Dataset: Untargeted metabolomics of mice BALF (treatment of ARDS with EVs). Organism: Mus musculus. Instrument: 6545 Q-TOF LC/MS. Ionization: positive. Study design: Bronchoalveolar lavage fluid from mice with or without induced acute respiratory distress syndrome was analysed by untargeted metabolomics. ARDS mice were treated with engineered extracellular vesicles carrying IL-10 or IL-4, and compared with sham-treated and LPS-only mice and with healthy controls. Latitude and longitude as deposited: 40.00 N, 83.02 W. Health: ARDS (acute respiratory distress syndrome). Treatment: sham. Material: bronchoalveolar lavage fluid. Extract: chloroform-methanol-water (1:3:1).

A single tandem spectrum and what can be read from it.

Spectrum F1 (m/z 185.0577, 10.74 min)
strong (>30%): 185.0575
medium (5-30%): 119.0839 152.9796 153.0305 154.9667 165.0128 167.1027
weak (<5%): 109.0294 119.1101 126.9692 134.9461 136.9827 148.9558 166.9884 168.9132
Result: Mass differences fit CH4O to 153.0305. No confident formula. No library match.
